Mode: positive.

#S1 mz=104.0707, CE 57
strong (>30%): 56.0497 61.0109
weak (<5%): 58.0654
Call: Ion formula C4H10NO2+; adduct and structure open. A better scan would help confirm this. Some main peaks are unassigned, so the spectrum may be mixed. The spectrum may be mixed. Observed at 7.4 min.

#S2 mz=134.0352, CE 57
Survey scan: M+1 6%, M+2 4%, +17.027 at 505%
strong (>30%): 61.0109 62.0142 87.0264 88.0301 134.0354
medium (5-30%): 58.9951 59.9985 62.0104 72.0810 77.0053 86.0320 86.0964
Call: Mass differences fit CH2O2 to 88.0301, CH4S to 86.0320. No formula scored well. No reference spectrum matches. Observed at 7.4 min.

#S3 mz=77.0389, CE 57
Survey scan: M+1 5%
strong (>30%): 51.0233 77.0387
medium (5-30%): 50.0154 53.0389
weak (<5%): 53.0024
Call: Ion formula C6H5+; adduct and structure open. May be an in-source fragment. Observed at 7.4 min.
Fragment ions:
- 77.0387 C6H5+ (precursor)
- 51.0233 C4H3+ (loss of C2H2)
- 50.0154 C4H2+•

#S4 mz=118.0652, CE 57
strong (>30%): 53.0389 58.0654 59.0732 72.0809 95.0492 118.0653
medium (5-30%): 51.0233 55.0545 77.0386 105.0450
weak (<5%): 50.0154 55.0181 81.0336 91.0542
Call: Ion formula C8H8N+; adduct and structure open. The spectrum may be mixed. Observed at 7.5 min.

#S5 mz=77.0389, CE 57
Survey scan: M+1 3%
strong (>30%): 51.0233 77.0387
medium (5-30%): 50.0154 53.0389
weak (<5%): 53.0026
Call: Best ion formula, uncertain: C6H5+. May be an in-source fragment. Observed at 7.5 min.
Fragment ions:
- 77.0387 C6H5+ (precursor)
- 51.0233 C4H3+ (loss of C2H2)
- 50.0154 C4H2+•

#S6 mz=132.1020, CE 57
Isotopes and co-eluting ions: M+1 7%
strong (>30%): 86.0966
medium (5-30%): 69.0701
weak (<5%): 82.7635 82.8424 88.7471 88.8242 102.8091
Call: Tentatively Isoleucine, CCC(C)C(N)C(=O)O or a related isomer (C6H13NO2, [M+H]+). Class: Carboxylic acids and derivatives. Observed at 7.5 min.
Chance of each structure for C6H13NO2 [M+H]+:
- Isoleucine, CCC(C)C(N)C(=O)O (0.53)
- Leucine, CC(C)CC(N)C(=O)O (0.09)
- Norleucine, CCCCC(N)C(=O)O (0.03)
- not listed (0.35)
Fragment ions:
- 86.0966 C5H12N+ (loss of CH2O2)
- 69.0701 C5H9+ (loss of CH5NO2)

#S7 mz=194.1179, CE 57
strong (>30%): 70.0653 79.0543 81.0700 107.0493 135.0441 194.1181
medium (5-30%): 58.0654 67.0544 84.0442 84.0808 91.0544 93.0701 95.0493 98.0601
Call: Likely formula C11H15NO2 ([M+H]+, ion C11H16NO2+). The spectrum may be mixed. Observed at 7.5 min.
Fragment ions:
- 194.1181 C11H16NO2+ (precursor)
- 135.0441 C8H7O2+ (loss of C3H9N)
- 107.0493 C7H7O+ (loss of C4H9NO)
- 98.0601 C5H8NO+ (loss of C6H8O)
- 95.0493 C6H7O+ (loss of C5H9NO)
- 93.0701 C7H9+
- 91.0544 C7H7+
- 84.0808 C5H10N+
- 84.0442 C4H6NO+
- 81.0700 C6H9+
- 79.0543 C6H7+
- 70.0653 C4H8N+
- 67.0544 C5H7+
- 58.0654 C3H8N+

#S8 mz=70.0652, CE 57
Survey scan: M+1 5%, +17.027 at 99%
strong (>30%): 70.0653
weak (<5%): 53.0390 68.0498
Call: Ion formula C4H8N+; adduct and structure open. May be an in-source fragment. Observed at 7.5 min.

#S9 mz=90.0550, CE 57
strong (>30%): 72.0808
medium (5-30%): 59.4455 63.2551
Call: Ion formula C3H8NO2+; adduct and structure open. A better scan would help confirm this. Some main peaks are unassigned, so the spectrum may be mixed. Observed at 7.5 min.

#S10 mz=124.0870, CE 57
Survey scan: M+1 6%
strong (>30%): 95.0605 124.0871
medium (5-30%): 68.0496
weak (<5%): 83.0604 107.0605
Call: Likely formula C6H9N3 ([M+H]+, ion C6H10N3+). Observed at 7.5 min.
Fragment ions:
- 124.0871 C6H10N3+ (precursor)
- 95.0605 C5H7N2+ (loss of CH3N)
- 83.0604 C4H7N2+ (loss of C2H3N)
- 68.0496 C4H6N+ (loss of C2H4N2)

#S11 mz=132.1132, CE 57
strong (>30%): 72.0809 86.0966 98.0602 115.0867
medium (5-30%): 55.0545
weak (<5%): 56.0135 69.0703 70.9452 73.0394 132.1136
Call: Ion formula C5H14N3O+; adduct and structure open. The spectrum may be mixed. Observed at 7.6 min.

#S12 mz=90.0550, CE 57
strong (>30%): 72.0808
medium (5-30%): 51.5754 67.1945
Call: Ion formula C3H8NO2+; adduct and structure open. A better scan would help confirm this. Some main peaks are unassigned, so the spectrum may be mixed. Observed at 7.6 min.

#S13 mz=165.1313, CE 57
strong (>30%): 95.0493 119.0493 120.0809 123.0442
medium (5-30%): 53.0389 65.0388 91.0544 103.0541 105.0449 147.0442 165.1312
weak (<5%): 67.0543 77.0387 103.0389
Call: No formula scored well. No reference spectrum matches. The spectrum may be mixed. Observed at 7.6 min.

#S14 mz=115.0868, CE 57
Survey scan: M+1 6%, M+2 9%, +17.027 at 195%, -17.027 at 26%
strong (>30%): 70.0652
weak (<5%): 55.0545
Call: Likely formula C5H10N2O ([M+H]+, ion C5H11N2O+). Class: Carboxylic acids and derivatives. Observed at 7.6 min.
Chance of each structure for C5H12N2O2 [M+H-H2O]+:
- Ornithine, NCCCC(N)C(=O)O (0.11)
- not listed (0.89)
Fragment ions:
- 70.0652 C4H8N+ (loss of CH3NO)

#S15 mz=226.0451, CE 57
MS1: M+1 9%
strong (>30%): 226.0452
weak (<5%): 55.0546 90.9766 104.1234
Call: Reads as inorganic or metal-containing ion. A better scan would help confirm this. Observed at 7.6 min.

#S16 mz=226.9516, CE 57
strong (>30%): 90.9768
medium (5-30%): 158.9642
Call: Likely salt cluster ion: C3HO4F3Na3+. Observed at 7.6 min.

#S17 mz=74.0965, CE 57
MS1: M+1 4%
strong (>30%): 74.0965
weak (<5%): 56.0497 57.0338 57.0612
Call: Ion formula C4H12N+; adduct and structure open. A better scan would help confirm this. Observed at 7.7 min.

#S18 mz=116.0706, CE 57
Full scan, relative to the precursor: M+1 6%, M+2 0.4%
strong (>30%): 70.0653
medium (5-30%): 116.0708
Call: [M+H]+ of C5H9NO2, probably Proline, O=C(O)C1CCCN1. Class: Carboxylic acids and derivatives. A better scan would help confirm this. Observed at 7.7 min.
Chance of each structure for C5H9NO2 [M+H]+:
- Proline, O=C(O)C1CCCN1 (0.86)
- not listed (0.14)
Fragment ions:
- 116.0708 C5H10NO2+ (precursor)
- 70.0653 C4H8N+ pyrrolinium (proline/pyrrolidine immonium)

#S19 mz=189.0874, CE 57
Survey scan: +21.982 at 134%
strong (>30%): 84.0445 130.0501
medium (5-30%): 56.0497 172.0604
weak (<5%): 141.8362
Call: Tentatively Aceglutamide, CC(=O)NC(CCC(N)=O)C(=O)O (C7H12N2O4, [M+H]+). Observed at 7.7 min.
Chance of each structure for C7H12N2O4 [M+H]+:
- Aceglutamide, CC(=O)NC(CCC(N)=O)C(=O)O (0.68)
- not listed (0.32)
Fragment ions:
- 172.0604 C7H10NO4+ (loss of NH3)
- 130.0501 C5H8NO3+ (loss of C2H5NO)
- 84.0445 C4H6NO+
- 56.0497 C3H6N+

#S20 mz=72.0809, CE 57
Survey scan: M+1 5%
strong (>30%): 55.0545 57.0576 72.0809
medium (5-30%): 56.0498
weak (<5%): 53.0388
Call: Likely formula C4H9N ([M+H]+, ion C4H10N+). Observed at 7.7 min.
Chance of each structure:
- Pyrrolidine, C1CCNC1 as [M+H]+ (0.24)
- 1-amino-2-methylpropan-2-ol, CC(C)(O)CN as [M+H-H2O]+ (0.05)
- not listed (0.71)
Fragment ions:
- 72.0809 C4H10N+ (precursor)
- 56.0498 C3H6N+ (loss of CH4)
- 55.0545 C4H7+ (loss of NH3)

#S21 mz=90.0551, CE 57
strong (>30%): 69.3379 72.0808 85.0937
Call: Ion formula C3H8NO2+; adduct and structure open. A better scan would help confirm this. Some main peaks are unassigned, so the spectrum may be mixed. Observed at 7.7 min.

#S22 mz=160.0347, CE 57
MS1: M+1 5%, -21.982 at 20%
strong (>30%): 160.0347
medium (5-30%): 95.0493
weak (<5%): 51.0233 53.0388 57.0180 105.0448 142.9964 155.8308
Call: No formula scored well. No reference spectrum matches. Observed at 7.7 min.

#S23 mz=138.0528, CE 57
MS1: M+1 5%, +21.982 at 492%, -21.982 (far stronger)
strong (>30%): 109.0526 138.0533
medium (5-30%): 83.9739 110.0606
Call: Ion formula C5H9NNaO2+; adduct and structure open. This ion alone may not settle the call. Observed at 7.7 min.

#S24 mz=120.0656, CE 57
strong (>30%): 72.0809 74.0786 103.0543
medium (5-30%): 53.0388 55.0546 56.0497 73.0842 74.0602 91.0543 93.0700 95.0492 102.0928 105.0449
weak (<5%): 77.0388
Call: Ion formula C4H10NO3+; adduct and structure open. Some main peaks are unassigned, so the spectrum may be mixed. The spectrum may be mixed. Observed at 7.7 min.

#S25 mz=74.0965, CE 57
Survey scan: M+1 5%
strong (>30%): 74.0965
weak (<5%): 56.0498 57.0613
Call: Ion formula C4H12N+; adduct and structure open. A better scan would help confirm this. Observed at 7.8 min.

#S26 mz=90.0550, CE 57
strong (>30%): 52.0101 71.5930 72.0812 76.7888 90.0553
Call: Ion formula C3H8NO2+; adduct and structure open. A better scan would help confirm this. Some main peaks are unassigned, so the spectrum may be mixed. Observed at 7.8 min.

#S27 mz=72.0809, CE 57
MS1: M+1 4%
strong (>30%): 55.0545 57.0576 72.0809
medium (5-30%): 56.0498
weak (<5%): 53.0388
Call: Likely formula C4H9N ([M+H]+, ion C4H10N+). Observed at 7.8 min.
Chance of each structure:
- Pyrrolidine, C1CCNC1 as [M+H]+ (0.25)
- 1-amino-2-methylpropan-2-ol, CC(C)(O)CN as [M+H-H2O]+ (0.05)
- not listed (0.70)
Fragment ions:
- 72.0809 C4H10N+ (precursor)
- 56.0498 C3H6N+ (loss of CH4)
- 55.0545 C4H7+ (loss of NH3)

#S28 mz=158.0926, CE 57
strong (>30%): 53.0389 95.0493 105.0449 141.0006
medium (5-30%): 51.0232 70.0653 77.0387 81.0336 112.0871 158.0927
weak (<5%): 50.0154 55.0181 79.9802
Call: Likely formula C6H11N3O2 ([M+H]+, ion C6H12N3O2+). The spectrum may be mixed. Observed at 7.8 min.

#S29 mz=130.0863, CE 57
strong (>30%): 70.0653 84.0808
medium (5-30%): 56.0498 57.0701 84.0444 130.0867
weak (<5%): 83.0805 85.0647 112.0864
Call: Tentatively Pipecolic acid, O=C(O)C1CCCCN1 (C6H11NO2, [M+H]+). Class: Carboxylic acids and derivatives. The spectrum may be mixed. Observed at 7.8 min.
Chance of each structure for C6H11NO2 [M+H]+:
- Pipecolic acid, O=C(O)C1CCCCN1 (0.68)
- not listed (0.32)
Fragment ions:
- 130.0867 C6H12NO2+ (precursor)
- 85.0647 C5H9O+ (loss of CH3NO)
- 84.0808 C5H10N+ (loss of CH2O2)
- 84.0444 C4H6NO+ (loss of C2H6O)
- 70.0653 C4H8N+ (loss of C2H4O2)
- 57.0701 C4H9+ (loss of C2H3NO2)
- 56.0498 C3H6N+ (loss of C3H6O2)

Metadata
Species named by the depositors: Eggerthella lenta
MS platform: Thermo Q Exactive HF hybrid Orbitrap
Sample: material: Bacterial culture supernatant; chromatography: HILIC; ACQUITY UPLC BEH Amide (150 x 2.1mm,1.7um)
Dataset: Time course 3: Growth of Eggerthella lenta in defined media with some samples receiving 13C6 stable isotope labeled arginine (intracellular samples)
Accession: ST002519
